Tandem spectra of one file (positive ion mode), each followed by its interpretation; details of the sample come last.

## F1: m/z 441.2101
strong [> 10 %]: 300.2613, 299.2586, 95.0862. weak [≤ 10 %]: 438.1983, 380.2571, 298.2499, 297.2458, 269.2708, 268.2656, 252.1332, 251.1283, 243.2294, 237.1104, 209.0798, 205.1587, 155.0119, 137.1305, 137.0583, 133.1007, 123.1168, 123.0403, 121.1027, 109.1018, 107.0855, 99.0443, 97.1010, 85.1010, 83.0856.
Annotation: By mass alone: 123.1168 C9H15+, 109.1018 C8H13+, 97.1010 C7H13+, 95.0862 C7H11+, 85.1010 C6H13+, 83.0856 C6H11+. No confident formula. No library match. Retention time: 6.0 min.

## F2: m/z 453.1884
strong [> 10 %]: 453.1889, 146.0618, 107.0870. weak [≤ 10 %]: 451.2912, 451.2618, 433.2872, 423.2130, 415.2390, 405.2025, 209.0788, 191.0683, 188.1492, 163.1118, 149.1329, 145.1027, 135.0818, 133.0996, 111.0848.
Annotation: Ion formula probably C24H30NaO7+. This ion alone may not settle the call. Retention time: 5.5 min.

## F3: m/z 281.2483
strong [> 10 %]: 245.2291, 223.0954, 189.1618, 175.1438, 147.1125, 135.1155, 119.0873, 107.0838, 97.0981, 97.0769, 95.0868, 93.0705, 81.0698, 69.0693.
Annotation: Ion formula probably C18H33O2+. This scan alone may not settle the call. Retention time: 6.7 min.

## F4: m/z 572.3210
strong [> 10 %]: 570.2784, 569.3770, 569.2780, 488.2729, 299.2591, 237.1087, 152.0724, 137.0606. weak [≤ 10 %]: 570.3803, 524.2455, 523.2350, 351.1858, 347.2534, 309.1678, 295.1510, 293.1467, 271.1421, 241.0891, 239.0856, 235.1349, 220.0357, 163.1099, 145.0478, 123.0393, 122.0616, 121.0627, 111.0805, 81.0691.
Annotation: By mass alone: 137.0606 C8H9O2+, 81.0691 C6H9+. No confident formula. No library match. Retention time: 5.9 min.

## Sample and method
Organism: Ceratotherium simum simum
Instrument: maXis
Preparation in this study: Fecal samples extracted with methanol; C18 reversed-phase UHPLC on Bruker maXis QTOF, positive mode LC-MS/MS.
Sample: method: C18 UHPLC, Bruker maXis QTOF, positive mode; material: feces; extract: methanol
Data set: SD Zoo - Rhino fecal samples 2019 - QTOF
Keywords: rhino, transition, fecal metabolome
Repository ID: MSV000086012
